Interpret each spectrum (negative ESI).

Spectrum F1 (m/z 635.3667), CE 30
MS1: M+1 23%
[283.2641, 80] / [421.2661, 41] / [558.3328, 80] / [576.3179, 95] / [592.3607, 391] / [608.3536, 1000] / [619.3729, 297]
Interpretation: Neutral losses: HCN to 608.3536, HNCO to 592.3607. No formula scored well. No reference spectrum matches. tR 2.0 min.

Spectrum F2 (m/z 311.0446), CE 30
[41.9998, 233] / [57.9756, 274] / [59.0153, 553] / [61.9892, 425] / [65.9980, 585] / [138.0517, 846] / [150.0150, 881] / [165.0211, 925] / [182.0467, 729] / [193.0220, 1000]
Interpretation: Formula candidates: C11H11N4O5S- (score 0.60, explains 100%). If C11H11N4O5S-: fragments: 182.0467 C8H8NO4-, 65.9980 C3NO-, 59.0153 C2H3O2-, 57.9756 CNS-, 41.9998 CNO-. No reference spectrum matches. The spectrum may be mixed. tR 2.0 min.

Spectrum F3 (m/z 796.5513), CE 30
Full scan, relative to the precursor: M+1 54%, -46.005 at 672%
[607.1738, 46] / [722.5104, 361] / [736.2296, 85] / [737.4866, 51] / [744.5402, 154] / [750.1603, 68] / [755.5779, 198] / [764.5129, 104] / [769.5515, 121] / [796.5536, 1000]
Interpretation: Ion formula probably C44H79NO9P-. Another ion of the same compound would help confirm this. tR 2.0 min.

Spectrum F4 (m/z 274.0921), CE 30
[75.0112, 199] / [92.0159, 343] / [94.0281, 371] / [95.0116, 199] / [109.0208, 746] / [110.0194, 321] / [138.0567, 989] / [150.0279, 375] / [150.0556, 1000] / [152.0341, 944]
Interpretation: Neutral losses: C6H12O6 to 94.0281. No formula scored well. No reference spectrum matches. tR 2.0 min.

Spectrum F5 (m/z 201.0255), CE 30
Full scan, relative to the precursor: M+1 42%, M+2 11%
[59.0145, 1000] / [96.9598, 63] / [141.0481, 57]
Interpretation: No formula scored well. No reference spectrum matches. tR 2.0 min.

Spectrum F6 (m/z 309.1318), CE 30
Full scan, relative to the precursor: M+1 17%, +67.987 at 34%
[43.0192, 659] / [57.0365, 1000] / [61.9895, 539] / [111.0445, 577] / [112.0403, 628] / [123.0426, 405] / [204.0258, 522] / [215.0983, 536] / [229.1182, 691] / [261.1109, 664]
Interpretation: Ion formula probably C16H21O6-. This scan alone may not settle the call. Some main peaks are unassigned, so the spectrum may be mixed. tR 2.0 min.

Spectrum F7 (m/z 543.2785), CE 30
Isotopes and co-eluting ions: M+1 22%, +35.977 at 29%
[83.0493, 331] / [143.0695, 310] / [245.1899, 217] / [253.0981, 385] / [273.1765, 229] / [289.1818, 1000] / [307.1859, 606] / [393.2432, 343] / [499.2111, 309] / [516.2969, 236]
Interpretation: Ion formula probably C27H43O11-. This scan alone may not settle the call. tR 2.0 min.
Peaks: 393.2432: C26H33O3- | 289.1818: C18H25O3- | 245.1899: C17H25O- | 83.0493: C5H7O-

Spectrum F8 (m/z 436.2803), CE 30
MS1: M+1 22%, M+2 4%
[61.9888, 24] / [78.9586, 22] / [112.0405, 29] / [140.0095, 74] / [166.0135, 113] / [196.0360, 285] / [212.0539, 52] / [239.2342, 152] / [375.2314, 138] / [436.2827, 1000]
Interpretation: Composition C21H43NO6P-; not identified further. tR 2.0 min.

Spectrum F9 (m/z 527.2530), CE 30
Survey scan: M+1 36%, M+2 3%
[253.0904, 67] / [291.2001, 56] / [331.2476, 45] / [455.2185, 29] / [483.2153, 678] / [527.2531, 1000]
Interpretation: Formula candidates: C24H39N4O7S- (score 0.13, explains 96%). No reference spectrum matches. tR 2.0 min.

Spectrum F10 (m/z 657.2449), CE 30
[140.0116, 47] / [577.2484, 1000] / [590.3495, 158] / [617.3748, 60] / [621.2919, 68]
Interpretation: Formula candidates: C24H41N4O17- (score 0.09, explains 57%). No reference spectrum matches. The spectrum may be mixed. tR 2.0 min.

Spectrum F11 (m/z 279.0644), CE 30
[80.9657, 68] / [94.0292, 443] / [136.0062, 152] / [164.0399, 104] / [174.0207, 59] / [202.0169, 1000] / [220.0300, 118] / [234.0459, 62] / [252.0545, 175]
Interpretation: Ion formula probably C9H15N2O6S-. tR 2.0 min.
Peaks: 252.0545: C8H14NO6S- | 234.0459: C8H12NO5S- | 220.0300: C7H10NO5S- | 202.0169: C7H8NO4S- | 164.0399: C5H10NO3S- | 136.0062: C3H6NO3S- | 94.0292: C5H4NO- | 80.9657: HO3S-

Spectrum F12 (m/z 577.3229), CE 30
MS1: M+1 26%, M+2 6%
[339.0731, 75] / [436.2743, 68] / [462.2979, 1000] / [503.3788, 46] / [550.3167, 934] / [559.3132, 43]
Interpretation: Neutral losses: HCN to 550.3167. Formula candidates: C29H45N4O8- (score 0.15, explains 87%). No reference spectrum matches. tR 2.0 min.

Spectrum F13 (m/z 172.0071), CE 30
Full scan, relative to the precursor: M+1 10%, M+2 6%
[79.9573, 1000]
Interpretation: Reads as inorganic or metal-containing ion. tR 2.0 min.

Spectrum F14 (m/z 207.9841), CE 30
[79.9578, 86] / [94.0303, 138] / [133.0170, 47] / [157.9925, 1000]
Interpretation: C6H7ClNO3S-; most likely C6H7NO3S as [M+Cl]-. No structure assigned. Another ion of the same compound would help confirm this. The spectrum may be mixed. tR 2.0 min.
Peaks: 157.9925: C5H4NO3S- | 94.0303: C5H4NO-

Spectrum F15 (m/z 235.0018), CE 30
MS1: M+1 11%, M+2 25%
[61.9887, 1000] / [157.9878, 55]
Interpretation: Formula candidates: C6H7N2O6S- (score 0.76, explains 88%). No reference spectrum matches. tR 2.0 min.

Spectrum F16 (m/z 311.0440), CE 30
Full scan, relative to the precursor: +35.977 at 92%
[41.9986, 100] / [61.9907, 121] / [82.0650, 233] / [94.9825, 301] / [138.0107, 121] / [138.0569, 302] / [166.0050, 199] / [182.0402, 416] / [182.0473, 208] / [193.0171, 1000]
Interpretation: Formula candidates: C11H11N4O5S- (score 0.37, explains 89%). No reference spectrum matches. tR 2.0 min.

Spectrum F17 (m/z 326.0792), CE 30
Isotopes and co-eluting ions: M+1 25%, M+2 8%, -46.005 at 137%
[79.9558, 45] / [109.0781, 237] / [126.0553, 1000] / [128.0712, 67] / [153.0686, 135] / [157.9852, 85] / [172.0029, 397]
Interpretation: Formula candidates: C14H17NO6P- (score 0.81, explains 94%). If C14H17NO6P-: main product ions: 157.9852 CH5NO6P-, 128.0712 C6H10NO2-, 126.0553 C6H8NO2-. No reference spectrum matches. tR 2.0 min.

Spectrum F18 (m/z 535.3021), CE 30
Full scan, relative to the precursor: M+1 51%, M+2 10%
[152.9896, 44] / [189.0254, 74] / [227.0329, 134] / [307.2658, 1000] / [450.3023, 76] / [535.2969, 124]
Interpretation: Tentatively the lipid LPG 20:2 (C26H49O9P, [M-H]-). tR 2.1 min.
Peaks: 307.2658: C20H35O2-

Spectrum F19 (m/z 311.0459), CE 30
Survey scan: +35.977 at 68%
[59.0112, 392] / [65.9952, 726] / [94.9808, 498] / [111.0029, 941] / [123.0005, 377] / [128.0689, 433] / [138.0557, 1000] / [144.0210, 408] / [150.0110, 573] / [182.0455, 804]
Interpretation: Formula candidates: C11H11N4O5S- (score 0.23, explains 100%). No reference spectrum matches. tR 2.1 min.

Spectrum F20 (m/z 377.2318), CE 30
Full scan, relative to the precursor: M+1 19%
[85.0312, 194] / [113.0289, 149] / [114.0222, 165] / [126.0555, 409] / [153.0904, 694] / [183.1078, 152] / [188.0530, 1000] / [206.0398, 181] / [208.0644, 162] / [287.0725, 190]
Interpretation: Ion formula probably C22H33O5-. This scan alone may not settle the call. Some main peaks are unassigned, so the spectrum may be mixed. tR 2.1 min.

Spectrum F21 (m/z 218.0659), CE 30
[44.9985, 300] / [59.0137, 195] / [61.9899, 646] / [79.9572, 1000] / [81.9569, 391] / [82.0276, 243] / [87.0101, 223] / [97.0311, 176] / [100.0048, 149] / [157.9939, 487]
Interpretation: Composition C8H12NO6-; not identified further. This scan alone may not settle the call. Some main peaks are unassigned, so the spectrum may be mixed. tR 2.1 min.

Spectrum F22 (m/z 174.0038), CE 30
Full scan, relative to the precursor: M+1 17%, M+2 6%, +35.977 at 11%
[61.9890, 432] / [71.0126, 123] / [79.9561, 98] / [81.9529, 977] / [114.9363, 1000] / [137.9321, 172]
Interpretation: Reads as inorganic or metal-containing ion. tR 2.1 min.

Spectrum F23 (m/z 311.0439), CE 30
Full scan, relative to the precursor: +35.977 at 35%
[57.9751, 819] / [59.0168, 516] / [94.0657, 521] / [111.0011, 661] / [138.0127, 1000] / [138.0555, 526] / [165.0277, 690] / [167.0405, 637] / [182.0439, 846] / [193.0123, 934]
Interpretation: Formula candidates: C11H11N4O5S- (score 0.27, explains 87%). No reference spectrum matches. tR 2.1 min.

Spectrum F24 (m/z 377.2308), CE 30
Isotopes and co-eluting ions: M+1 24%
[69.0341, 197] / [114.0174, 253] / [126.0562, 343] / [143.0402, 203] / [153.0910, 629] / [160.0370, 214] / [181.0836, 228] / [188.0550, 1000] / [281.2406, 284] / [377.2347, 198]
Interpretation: Ion formula probably C22H33O5-. This scan alone may not settle the call. Some main peaks are unassigned, so the spectrum may be mixed. tR 2.1 min.

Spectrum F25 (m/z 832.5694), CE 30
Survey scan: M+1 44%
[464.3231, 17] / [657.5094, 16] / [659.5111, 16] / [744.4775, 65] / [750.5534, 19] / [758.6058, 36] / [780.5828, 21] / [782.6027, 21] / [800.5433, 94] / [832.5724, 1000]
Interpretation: Neutral losses: CH4O to 800.5433. No formula scored well. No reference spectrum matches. tR 2.1 min.

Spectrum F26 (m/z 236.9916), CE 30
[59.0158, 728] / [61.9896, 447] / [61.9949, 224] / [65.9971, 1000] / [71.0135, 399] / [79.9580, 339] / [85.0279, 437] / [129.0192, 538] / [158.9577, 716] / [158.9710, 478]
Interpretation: Reads as inorganic or metal-containing ion. This scan alone may not settle the call. The spectrum may be mixed. tR 2.1 min.

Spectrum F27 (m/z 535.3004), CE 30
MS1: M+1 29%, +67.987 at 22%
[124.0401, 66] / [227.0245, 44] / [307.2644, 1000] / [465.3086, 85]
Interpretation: Tentatively the lipid LPG 20:2 (C26H49O9P, [M-H]-). This scan alone may not settle the call. tR 2.1 min.
Peaks: 307.2644: C20H35O2-

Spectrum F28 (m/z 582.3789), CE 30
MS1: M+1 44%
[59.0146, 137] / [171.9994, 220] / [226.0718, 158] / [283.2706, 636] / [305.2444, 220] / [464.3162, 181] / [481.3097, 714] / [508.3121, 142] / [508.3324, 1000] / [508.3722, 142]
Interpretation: Composition C28H57NO9P-; not identified further. This scan alone may not settle the call. tR 2.1 min.

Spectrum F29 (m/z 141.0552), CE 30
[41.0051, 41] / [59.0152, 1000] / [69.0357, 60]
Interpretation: C7H9O3-; most likely C7H10O3 as [M-H]-. No structure assigned. tR 2.1 min.
Peaks: 69.0357: C4H5O- | 59.0152: C2H3O2-

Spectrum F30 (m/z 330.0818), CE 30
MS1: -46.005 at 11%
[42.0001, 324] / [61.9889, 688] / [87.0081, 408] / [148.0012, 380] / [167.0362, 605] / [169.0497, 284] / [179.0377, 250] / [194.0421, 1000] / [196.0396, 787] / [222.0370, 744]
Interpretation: By mass alone: 87.0081 C3H3O3-. No formula scored well. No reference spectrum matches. tR 2.1 min.

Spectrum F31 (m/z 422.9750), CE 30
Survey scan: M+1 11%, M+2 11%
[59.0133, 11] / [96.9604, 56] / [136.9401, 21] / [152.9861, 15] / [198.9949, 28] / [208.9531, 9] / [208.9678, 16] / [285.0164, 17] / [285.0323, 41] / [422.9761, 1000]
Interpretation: Reads as inorganic or metal-containing ion. tR 2.1 min.

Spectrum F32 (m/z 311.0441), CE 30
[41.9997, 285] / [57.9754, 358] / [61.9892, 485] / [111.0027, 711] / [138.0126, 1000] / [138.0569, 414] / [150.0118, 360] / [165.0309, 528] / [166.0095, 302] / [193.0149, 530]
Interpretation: Formula candidates: C11H11N4O5S- (score 0.32, explains 89%). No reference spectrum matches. tR 2.2 min.

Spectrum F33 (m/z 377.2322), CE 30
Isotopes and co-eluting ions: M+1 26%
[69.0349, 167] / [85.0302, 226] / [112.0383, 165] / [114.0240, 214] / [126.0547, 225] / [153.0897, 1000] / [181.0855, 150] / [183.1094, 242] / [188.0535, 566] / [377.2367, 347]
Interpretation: Ion formula probably C22H33O5-. This scan alone may not settle the call. Some main peaks are unassigned, so the spectrum may be mixed. tR 2.2 min.

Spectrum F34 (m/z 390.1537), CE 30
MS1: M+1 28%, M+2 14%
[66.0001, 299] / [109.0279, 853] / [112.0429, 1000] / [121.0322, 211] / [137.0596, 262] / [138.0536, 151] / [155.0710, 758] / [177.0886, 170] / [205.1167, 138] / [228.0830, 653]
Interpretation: Ion formula probably C20H24NO7-. This scan alone may not settle the call. Some main peaks are unassigned, so the spectrum may be mixed. tR 2.2 min.

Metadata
Instrument: ABI Sciex 6600 TripleTOF
Study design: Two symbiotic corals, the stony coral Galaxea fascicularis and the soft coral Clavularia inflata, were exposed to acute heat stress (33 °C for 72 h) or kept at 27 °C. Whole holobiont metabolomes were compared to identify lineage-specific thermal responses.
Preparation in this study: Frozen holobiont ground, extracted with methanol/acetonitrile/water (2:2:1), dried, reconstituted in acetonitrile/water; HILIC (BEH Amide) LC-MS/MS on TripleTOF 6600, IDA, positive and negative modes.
Run details: run type: pooled QC; method: HILIC, negative mode; sample source: holobiont; chromatography: HILIC; ACQUITY UPLC BEH Amide (100 x 2.1mm,1.7um)
Title: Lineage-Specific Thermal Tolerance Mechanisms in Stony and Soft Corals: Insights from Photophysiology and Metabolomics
